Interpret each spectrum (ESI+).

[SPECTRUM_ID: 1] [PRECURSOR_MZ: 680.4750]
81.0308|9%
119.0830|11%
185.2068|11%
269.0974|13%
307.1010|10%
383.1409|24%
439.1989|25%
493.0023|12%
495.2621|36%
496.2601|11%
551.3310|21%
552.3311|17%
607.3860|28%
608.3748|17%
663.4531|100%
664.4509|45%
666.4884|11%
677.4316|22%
Tentative composition C42H67NO4P+. This scan alone may not settle the call. Retention 560 s.
Peaks: 269.0974: C20H13O+; 383.1409: C22H24O4P+; 439.1989: C26H32O4P+; 495.2621: C30H40O4P+ (C12H27N lost); 496.2601: C29H39NO4P+ (C13H28 lost); 551.3310: C34H48O4P+ (C8H19N lost); 607.3860: C38H56O4P+ (C4H11N lost); 663.4531: C42H64O4P+ (NH3 lost); 664.4509: C41H63NO4P+ (CH4 lost)

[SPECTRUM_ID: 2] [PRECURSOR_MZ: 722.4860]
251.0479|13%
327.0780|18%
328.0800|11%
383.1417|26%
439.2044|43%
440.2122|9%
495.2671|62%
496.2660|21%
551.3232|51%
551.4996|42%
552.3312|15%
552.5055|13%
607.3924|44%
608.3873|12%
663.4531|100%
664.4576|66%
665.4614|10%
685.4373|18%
Tentative composition C44H69NO5P+. Retention 554 s.
Peaks: 439.2044: C26H32O4P+; 495.2671: C30H40O4P+; 551.3232: C34H48O4P+ (C10H21NO lost); 607.3924: C38H56O4P+ (C6H13NO lost); 608.3873: C37H55NO4P+ (C7H14O lost); 663.4531: C42H64O4P+ (C2H5NO lost)

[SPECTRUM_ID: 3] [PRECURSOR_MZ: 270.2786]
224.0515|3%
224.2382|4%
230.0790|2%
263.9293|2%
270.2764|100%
Tentative composition C17H36NO+. Retention 561 s.

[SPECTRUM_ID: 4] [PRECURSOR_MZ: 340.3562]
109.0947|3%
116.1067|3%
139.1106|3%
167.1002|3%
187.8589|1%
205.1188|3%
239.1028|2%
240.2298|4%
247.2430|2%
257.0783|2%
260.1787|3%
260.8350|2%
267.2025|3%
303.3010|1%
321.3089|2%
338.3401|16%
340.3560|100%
The ion is C22H46NO+. This scan alone may not settle the call. Retention 519 s.

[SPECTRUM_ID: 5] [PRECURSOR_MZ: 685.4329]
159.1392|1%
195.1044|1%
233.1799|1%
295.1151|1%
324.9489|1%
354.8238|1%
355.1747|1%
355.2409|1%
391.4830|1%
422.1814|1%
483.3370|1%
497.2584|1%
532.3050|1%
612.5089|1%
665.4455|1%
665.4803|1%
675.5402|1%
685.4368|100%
The ion is C42H63NaO4P+. This ion alone may not settle the call. Retention 553 s.

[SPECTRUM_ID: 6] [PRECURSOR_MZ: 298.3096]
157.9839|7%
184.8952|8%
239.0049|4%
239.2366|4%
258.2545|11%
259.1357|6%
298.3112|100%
Tentative composition C19H40NO+. Retention 498 s.

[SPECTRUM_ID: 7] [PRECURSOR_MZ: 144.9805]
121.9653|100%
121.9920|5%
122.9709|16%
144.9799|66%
Likely inorganic or metal-containing ion. This scan alone may not settle the call. Retention 500 s.

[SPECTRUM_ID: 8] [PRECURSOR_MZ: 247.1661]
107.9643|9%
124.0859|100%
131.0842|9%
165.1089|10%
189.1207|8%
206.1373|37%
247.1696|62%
The ion at 124.0859 would be the monomer if this is a proton-bound dimer. Retention 494 s.

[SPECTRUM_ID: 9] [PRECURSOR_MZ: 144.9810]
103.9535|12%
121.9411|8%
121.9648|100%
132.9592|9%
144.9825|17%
Tentative composition C2H7ClO3P+. Much of the strong signal is not assigned to this ion. Retention 564 s.

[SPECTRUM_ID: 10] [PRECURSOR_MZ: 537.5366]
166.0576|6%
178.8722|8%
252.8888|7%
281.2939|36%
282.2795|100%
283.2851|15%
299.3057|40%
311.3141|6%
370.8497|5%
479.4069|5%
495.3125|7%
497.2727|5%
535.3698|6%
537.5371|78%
Tentatively N-[2-(hexadecanoylamino)ethyl]hexadecanamide, CCCCCCCCCCCCCCCC(=O)NCCNC(=O)CCCCCCCCCCCCCCC or a related isomer (C34H68N2O2, [M+H]+). Class: Fatty Acyls. Retention 509 s.
Peaks: 281.2939: C18H37N2+; 282.2795: C18H36NO+; 299.3057: C18H39N2O+; 537.5371: precursor
Structure candidates for C34H68N2O2 [M+H]+, most likely first: 0.66 N-[2-(hexadecanoylamino)ethyl]hexadecanamide, CCCCCCCCCCCCCCCC(=O)NCCNC(=O)CCCCCCCCCCCCCCC; 0.34 none of these

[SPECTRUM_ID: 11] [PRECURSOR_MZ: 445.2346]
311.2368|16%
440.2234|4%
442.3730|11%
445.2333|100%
Tentative composition C24H38KO5+. Retention 576 s.

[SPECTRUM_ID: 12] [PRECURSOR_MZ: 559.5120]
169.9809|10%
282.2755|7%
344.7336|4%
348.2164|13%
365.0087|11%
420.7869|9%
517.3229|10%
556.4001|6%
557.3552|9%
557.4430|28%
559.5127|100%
Tentative composition C34H68N2NaO2+. This ion alone may not settle the call. Retention 514 s.

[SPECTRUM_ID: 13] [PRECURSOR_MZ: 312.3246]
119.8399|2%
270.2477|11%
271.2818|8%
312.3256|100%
Tentative composition C20H42NO+. This scan alone may not settle the call. Retention 531 s.

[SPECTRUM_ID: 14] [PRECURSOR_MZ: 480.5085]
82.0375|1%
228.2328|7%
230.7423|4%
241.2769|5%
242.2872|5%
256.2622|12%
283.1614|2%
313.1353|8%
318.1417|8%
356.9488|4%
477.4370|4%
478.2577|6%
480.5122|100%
Tentative composition C32H66NO+. This scan alone may not settle the call. Retention 550 s.

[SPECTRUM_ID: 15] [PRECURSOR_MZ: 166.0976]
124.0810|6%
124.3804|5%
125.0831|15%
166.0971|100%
Likely formula C8H11N3O ([M+H]+, ion C8H12N3O+). This scan alone may not settle the call. Retention 582 s.
Structure candidates for C8H11N3O [M+H]+, most likely first: 0.31 N-(4,6-dimethylpyrimidin-2-yl)acetamide, CC(=O)Nc1nc(C)cc(C)n1; 0.04 N-(2,4-diaminophenyl)acetamide, CC(=O)Nc1ccc(N)cc1N; 0.65 none of these

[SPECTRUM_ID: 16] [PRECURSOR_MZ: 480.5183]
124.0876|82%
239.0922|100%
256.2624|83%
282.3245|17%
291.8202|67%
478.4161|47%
Tentative composition C32H66NO+. This scan alone may not settle the call. Retention 551 s.

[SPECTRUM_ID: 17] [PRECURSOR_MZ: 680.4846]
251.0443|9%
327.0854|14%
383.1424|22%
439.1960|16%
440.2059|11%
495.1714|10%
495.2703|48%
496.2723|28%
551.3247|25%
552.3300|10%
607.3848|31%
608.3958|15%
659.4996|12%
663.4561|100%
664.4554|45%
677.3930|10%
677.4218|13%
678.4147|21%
Tentatively Tris(2,4-di-tert-butylphenyl)phosphate, CC(C)(C)c1ccc(OP(=O)(Oc2ccc(C(C)(C)C)cc2C(C)(C)C)Oc2ccc(C(C)(C)C)cc2C(C)(C)C)c(C(C)(C)C)c1 (C42H63O4P, [M+NH4]+). This scan alone may not settle the call. Retention 557 s.
Peaks: 251.0443: C12H12O4P+; 383.1424: C22H24O4P+; 551.3247: C34H48O4P+ (C8H19N lost); 607.3848: C38H56O4P+ (C4H11N lost); 663.4561: C42H64O4P+ (NH3 lost)
Structure candidates for C42H63O4P [M+NH4]+, most likely first: 0.65 Tris(2,4-di-tert-butylphenyl)phosphate, CC(C)(C)c1ccc(OP(=O)(Oc2ccc(C(C)(C)C)cc2C(C)(C)C)Oc2ccc(C(C)(C)C)cc2C(C)(C)C)c(C(C)(C)C)c1; 0.35 none of these

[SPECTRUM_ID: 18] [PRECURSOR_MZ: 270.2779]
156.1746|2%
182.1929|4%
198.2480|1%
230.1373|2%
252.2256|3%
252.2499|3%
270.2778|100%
Tentative composition C17H36NO+. This scan alone may not settle the call. Retention 493 s.

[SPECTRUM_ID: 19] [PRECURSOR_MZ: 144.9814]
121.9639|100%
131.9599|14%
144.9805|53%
Likely inorganic or metal-containing ion. Retention 537 s.

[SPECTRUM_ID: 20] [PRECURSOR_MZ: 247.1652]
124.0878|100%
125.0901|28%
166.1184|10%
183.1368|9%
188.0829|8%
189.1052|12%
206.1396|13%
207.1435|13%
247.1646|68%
The ion is C12H19N6+. This scan alone may not settle the call. Retention 528 s.
Peaks: 124.0878: C6H10N3+ (C6H9N3 lost); 206.1396: C10H16N5+ (C2H3N lost); 247.1646: precursor

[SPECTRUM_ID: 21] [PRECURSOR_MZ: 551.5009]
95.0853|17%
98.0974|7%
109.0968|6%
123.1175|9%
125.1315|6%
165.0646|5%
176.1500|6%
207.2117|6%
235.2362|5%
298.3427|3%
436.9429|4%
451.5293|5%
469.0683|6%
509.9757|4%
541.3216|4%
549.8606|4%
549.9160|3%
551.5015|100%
Tentative composition C35H67O4+. This scan alone may not settle the call. Retention 575 s.

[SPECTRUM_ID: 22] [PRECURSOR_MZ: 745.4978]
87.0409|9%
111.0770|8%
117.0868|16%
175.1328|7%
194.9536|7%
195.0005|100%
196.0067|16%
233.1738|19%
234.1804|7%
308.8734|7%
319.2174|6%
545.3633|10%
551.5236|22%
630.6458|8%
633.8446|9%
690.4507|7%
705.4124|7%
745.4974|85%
Tentative composition C38H75NaO10P+. Retention 533 s.
Peaks: 111.0770: C5H12NaO+; 175.1328: C9H19O3+; 233.1738: C12H25O4+; 745.4974: precursor

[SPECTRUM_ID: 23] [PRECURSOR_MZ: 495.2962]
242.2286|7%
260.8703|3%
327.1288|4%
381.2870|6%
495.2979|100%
The ion is C29H45NaO3P+. This ion alone may not settle the call. Retention 507 s.

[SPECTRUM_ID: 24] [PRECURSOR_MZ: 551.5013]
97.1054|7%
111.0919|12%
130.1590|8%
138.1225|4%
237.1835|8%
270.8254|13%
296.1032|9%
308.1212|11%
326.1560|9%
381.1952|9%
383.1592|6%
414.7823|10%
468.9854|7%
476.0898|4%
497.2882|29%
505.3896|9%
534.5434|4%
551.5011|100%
Tentative composition C35H67O4+. This scan alone may not settle the call. Retention 543 s.

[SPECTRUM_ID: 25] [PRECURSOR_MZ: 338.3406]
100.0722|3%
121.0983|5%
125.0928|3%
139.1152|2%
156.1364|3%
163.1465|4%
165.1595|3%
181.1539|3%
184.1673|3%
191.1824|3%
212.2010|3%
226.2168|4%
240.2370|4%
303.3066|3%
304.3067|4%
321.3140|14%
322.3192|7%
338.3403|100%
Tentatively the lipid FA 22:1 amide (C22H43NO, [M+H]+). Retention 505 s.

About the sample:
Species: Staphylococcus aureus
MS platform: maXis
Preparation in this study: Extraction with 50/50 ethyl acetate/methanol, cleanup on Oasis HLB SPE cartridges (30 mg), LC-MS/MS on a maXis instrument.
Material: bacterial isolate extract
Extract: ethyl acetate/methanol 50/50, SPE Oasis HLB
Clinical group: atopic dermatitis
Data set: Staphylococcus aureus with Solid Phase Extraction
